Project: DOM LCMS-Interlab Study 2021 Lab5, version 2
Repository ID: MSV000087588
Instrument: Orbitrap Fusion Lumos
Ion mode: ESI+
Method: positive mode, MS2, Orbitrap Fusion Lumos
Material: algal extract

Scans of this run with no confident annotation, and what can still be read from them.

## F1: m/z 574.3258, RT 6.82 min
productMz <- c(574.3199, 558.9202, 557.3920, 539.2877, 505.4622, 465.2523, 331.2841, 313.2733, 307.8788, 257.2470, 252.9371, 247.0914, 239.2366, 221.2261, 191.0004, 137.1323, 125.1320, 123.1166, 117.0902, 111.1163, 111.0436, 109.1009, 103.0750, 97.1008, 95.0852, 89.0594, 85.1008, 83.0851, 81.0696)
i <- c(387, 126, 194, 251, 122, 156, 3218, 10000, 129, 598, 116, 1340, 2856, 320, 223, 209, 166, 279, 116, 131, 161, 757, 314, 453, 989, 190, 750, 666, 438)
label <- c("C25H52NO11S+ precursor", NA, NA, NA, NA, NA, "C19H39O4+", "C19H37O3+", NA, "C16H33O2+", NA, NA, "C16H31O+", NA, NA, NA, NA, NA, NA, NA, NA, "C8H13+", NA, "C7H13+", "C7H11+", NA, "C6H13+", "C6H11+", "C6H9+")
ID: A weak lead: SQMG 16:0, C25H48O11S, [M+NH4]+.

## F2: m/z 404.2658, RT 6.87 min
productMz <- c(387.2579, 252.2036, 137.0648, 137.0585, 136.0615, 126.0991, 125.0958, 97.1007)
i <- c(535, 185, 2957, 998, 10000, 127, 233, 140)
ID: Fragments with one fitting formula: 136.0615 C5H6N5+. Commonly read as 136.0615 (protonated adenine), though other structures fit. Formula candidates: C21H34N5O3+ (score 0.16, explains 61%).

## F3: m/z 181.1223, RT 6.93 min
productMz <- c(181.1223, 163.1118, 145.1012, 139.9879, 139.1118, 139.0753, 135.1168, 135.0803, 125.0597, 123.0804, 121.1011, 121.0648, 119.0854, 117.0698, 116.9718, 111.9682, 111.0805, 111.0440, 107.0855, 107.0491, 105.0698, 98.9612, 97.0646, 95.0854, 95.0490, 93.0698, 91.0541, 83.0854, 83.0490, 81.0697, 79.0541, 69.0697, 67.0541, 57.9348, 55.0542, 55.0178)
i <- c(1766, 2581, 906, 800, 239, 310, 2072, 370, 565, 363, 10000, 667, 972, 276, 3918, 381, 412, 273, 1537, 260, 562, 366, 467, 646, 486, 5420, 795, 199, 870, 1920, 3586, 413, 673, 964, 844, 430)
label <- c("C11H17O2+ precursor", "C11H15O+ (H2O lost)", "C11H13+ (2 H2O lost)", NA, NA, NA, "C10H15+ (CH2O2 lost)", NA, "C7H9O2+ (C4H8 lost)", NA, "C9H13+ (C2H4O2 lost)", "C8H9O+ (C3H8O lost)", "C9H11+ (C2H6O2 lost)", NA, NA, NA, "C7H11O+ (C4H6O lost)", NA, "C8H11+ (C3H6O2 lost)", NA, "C8H9+ (C3H8O2 lost)", NA, "C6H9O+ (C5H8O lost)", "C7H11+ (C4H6O2 lost)", "C6H7O+ (C5H10O lost)", "C7H9+ (C4H8O2 lost)", "C7H7+ (C4H10O2 lost)", NA, "C5H7O+ (C6H10O lost)", "C6H9+", "C6H7+", "C5H9+", "C5H7+", NA, "C4H7+", "C3H3O+")
ID: Ion C11H17O2+, likely [M+H]+ of C11H16O2; structure open.

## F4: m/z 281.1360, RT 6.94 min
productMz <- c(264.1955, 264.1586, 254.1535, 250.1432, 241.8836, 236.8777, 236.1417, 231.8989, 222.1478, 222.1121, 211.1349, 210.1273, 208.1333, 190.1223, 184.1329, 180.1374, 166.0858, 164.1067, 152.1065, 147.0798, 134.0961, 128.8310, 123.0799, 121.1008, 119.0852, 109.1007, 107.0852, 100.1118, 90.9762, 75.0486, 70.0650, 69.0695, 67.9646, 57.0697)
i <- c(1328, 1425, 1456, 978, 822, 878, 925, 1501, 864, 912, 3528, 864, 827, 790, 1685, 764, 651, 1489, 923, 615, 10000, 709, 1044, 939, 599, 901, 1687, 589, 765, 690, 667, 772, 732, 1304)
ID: Ion formula C13H22NaO5+; adduct and structure open. This ion alone may not settle the call. Much of the strong signal is not assigned to this ion.

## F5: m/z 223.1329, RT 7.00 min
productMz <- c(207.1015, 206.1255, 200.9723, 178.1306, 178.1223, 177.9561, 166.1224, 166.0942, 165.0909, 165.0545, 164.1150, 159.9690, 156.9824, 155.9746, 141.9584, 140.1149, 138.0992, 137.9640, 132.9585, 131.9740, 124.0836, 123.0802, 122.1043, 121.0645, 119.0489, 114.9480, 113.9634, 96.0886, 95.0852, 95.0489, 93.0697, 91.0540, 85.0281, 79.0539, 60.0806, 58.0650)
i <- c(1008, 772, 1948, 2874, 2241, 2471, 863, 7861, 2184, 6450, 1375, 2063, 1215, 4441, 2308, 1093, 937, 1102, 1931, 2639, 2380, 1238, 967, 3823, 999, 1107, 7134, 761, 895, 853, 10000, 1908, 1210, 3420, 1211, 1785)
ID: Ion C13H19O3+, likely [M+H]+ of C13H18O3; structure open. Much of the strong signal is not assigned to this ion.

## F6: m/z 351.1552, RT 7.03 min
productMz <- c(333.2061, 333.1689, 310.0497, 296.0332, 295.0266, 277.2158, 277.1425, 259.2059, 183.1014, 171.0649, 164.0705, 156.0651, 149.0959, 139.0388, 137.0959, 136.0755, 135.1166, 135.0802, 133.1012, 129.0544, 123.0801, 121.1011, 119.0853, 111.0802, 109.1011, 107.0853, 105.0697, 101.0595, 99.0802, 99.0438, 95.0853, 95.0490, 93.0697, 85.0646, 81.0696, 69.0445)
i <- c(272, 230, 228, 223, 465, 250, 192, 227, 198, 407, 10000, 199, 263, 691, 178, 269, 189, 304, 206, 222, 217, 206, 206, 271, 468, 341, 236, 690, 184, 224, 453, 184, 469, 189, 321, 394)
label <- c(NA, NA, NA, NA, NA, NA, NA, NA, NA, "C8H11O4+", "C9H10NO2+", NA, NA, "C7H7O3+", NA, NA, NA, NA, NA, NA, NA, NA, NA, NA, "C8H13+", NA, NA, "C5H9O2+", NA, NA, "C7H11+", NA, "C7H9+", NA, NA, NA)
ID: Ion formula probably C17H23N2O6+.

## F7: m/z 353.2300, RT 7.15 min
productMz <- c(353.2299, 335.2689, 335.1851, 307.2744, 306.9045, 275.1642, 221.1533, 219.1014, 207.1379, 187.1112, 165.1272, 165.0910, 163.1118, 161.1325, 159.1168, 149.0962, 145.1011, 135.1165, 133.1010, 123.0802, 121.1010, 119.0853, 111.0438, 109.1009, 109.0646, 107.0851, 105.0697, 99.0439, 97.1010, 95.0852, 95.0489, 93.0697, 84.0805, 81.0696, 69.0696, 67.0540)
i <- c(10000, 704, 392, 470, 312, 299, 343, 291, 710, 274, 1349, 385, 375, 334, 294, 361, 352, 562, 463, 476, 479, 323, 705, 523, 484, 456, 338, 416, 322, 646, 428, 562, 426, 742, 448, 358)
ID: Fragments with one fitting formula: 161.1325 C12H17+, 159.1168 C12H15+, 149.0962 C10H13O+, 145.1011 C11H13+, 135.1165 C10H15+, 133.1010 C10H13+, 123.0802 C8H11O+, 121.1010 C9H13+, 119.0853 C9H11+, 111.0438 C6H7O2+, 109.1009 C8H13+, 109.0646 C7H9O+, 107.0851 C8H11+, 105.0697 C8H9+, 99.0439 C5H7O2+, 97.1010 C7H13+, 95.0852 C7H11+, 95.0489 C6H7O+, 93.0697 C7H9+, 84.0805 C5H10N+, 81.0696 C6H9+, 69.0696 C5H9+, 67.0540 C5H7+. Commonly read as 84.0805 (lysine or pipecolate immonium), though other structures fit.

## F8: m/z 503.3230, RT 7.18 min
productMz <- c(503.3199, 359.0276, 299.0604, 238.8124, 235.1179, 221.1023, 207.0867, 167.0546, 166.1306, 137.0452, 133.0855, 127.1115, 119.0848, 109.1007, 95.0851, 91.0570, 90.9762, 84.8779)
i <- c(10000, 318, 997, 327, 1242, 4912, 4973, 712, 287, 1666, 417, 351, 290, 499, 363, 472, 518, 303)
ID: Fragments with one fitting formula: 137.0452 C5H5N4O+, 133.0855 C6H13O3+, 127.1115 C8H15O+, 119.0848 C9H11+, 109.1007 C8H13+, 95.0851 C7H11+.

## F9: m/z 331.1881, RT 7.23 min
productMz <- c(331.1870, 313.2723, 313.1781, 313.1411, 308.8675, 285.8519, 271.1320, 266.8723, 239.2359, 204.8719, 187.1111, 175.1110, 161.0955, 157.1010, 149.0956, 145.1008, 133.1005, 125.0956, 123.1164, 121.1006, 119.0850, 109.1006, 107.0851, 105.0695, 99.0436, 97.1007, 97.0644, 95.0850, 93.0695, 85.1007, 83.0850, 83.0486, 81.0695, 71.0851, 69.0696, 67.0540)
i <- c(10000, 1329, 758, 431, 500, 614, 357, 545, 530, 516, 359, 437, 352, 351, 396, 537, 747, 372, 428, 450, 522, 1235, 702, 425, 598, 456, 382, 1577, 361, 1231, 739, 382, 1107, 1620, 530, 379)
label <- c("C18H28NaO4+ precursor", NA, NA, NA, NA, NA, NA, NA, NA, NA, "C13H15O+", "C12H15O+", "C11H13O+", "C12H13+", "C10H13O+", "C11H13+", "C10H13+", "C8H13O+", "C9H15+", "C9H13+", "C9H11+", "C8H13+", "C8H11+", "C8H9+", "C5H7O2+", "C7H13+", "C6H9O+", "C7H11+", "C7H9+", "C6H13+", "C6H11+", "C5H7O+", "C6H9+", "C5H11+", "C5H9+", "C5H7+")
ID: Ion formula probably C18H28NaO4+.

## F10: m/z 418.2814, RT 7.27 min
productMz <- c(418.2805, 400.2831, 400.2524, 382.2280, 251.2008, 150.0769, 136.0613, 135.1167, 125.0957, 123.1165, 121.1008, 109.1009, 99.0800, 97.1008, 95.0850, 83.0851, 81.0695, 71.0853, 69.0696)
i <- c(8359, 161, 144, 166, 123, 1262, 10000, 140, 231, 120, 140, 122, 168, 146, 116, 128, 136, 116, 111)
label <- c("C22H36N5O3+ precursor", NA, NA, NA, NA, "C6H8N5+", "C5H6N5+", NA, NA, NA, NA, NA, NA, NA, NA, NA, NA, NA, NA)
ID: Ion C22H36N5O3+, likely [M+H]+ of C22H35N5O3; structure open.

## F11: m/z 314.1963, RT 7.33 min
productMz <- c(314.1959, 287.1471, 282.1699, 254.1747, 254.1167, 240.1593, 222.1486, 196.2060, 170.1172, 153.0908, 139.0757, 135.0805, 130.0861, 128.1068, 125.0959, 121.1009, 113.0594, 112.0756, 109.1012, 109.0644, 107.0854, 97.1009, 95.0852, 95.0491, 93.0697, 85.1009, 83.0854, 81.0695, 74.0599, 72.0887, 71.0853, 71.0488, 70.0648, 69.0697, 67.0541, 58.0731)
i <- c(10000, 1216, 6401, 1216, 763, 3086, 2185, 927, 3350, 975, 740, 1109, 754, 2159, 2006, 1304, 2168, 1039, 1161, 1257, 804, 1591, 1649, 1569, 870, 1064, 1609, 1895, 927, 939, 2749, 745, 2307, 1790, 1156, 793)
label <- c("C16H28NO5+ precursor", NA, "C15H24NO4+ (CH4O lost)", "C14H24NO3+ (C2H4O2 lost)", NA, "C13H22NO3+ (C3H6O2 lost)", "C13H20NO2+ (C3H8O3 lost)", "C13H26N+", "C9H16NO2+", "C9H13O2+", "C8H11O2+", "C9H11O+", "C6H12NO2+", "C7H14NO+", "C8H13O+", "C9H13+", "C6H9O2+", "C6H10NO+", "C8H13+", "C7H9O+", "C8H11+", "C7H13+", "C7H11+", "C6H7O+", "C7H9+", "C6H13+", "C6H11+", "C6H9+", "C3H8NO+", NA, "C5H11+", "C4H7O+", "C4H8N+", "C5H9+", "C5H7+", NA)
ID: Ion formula probably C16H28NO5+.

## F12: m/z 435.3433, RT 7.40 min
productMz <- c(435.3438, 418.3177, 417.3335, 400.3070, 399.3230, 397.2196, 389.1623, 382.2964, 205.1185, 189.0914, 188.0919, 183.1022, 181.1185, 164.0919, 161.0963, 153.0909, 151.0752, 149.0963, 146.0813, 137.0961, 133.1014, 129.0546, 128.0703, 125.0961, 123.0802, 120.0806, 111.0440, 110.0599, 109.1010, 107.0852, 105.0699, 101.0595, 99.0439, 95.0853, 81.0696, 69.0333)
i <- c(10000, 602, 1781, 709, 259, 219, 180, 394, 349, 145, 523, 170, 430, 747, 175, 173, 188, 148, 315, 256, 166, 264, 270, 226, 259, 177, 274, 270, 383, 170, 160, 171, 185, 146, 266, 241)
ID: Fragments with one fitting formula: 153.0909 C9H13O2+, 151.0752 C9H11O2+, 146.0813 C6H12NO3+, 137.0961 C9H13O+, 129.0546 C6H9O3+, 128.0703 C6H10NO2+, 125.0961 C8H13O+, 123.0802 C8H11O+, 120.0806 C8H10N+, 111.0440 C6H7O2+, 110.0599 C6H8NO+, 109.1010 C8H13+, 107.0852 C8H11+, 105.0699 C8H9+, 101.0595 C5H9O2+, 99.0439 C5H7O2+, 95.0853 C7H11+, 81.0696 C6H9+, 69.0333 C4H5O+.

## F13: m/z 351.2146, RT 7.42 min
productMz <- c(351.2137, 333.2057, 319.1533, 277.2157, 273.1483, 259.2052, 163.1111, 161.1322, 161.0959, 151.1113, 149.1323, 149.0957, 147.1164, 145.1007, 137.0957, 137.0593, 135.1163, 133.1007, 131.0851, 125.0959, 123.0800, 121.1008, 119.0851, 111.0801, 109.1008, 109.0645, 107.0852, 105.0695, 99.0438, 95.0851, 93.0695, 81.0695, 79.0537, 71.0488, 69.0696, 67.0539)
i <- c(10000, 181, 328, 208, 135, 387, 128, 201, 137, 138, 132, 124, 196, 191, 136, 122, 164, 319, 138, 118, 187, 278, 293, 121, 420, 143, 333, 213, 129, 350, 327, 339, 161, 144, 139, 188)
label <- c("C18H32NaO5+ precursor", NA, NA, "C18H29O2+ (H3NaO3 lost)", NA, "C18H27O+ (H5NaO4 lost)", "C11H15O+", "C12H17+", "C11H13O+", "C10H15O+", "C11H17+", "C10H13O+", "C11H15+", "C11H13+", "C9H13O+", "C8H9O2+", "C10H15+", "C10H13+", "C10H11+", "C8H13O+", "C8H11O+", "C9H13+", "C9H11+", "C7H11O+", "C8H13+", "C7H9O+", "C8H11+", "C8H9+", "C5H7O2+", "C7H11+", "C7H9+", "C6H9+", "C6H7+", "C4H7O+", "C5H9+", "C5H7+")
ID: Ion formula probably C18H32NaO5+.

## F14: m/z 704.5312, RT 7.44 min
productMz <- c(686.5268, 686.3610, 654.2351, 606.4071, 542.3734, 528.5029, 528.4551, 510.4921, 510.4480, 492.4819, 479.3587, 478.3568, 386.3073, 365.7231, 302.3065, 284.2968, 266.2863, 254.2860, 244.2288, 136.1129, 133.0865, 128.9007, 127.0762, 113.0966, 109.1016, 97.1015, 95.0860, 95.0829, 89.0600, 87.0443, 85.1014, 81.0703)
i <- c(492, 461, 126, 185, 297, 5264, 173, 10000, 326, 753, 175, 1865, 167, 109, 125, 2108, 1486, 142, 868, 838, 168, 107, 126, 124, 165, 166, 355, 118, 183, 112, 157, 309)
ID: Ion formula probably C38H74NO10+. This spectrum alone may not be enough to confirm it.

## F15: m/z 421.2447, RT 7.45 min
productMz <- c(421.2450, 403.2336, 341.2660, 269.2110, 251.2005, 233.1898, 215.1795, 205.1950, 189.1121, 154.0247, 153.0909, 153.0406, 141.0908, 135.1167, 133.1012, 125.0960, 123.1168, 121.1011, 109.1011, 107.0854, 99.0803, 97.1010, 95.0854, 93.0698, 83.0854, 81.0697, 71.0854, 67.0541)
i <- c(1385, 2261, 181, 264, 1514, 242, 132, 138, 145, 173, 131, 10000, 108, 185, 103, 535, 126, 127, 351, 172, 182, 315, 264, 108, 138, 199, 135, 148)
label <- c("C21H33N4O5+ precursor", "C21H31N4O4+ (H2O lost)", NA, NA, "C16H27O2+", NA, NA, NA, NA, NA, NA, "C5H5N4O2+", NA, NA, NA, "C8H13O+", NA, NA, NA, NA, NA, NA, NA, NA, NA, NA, NA, NA)
ID: Ion C21H33N4O5+, likely [M+H]+ of C21H32N4O5; structure open.

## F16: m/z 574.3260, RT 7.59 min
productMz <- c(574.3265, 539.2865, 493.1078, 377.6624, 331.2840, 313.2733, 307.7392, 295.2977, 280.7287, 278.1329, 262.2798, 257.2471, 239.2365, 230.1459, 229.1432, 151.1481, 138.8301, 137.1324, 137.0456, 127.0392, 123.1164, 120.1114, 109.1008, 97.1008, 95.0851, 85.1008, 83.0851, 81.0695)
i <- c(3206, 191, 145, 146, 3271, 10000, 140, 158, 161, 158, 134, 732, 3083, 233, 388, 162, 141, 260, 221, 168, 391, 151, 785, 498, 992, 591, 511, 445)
label <- c("C25H52NO11S+ precursor", NA, NA, NA, "C19H39O4+", "C19H37O3+", NA, NA, NA, NA, NA, "C16H33O2+", "C16H31O+", NA, NA, NA, NA, NA, NA, NA, NA, NA, "C8H13+", "C7H13+", "C7H11+", "C6H13+", "C6H11+", "C6H9+")
ID: A weak lead: SQMG 16:0, C25H48O11S, [M+NH4]+.
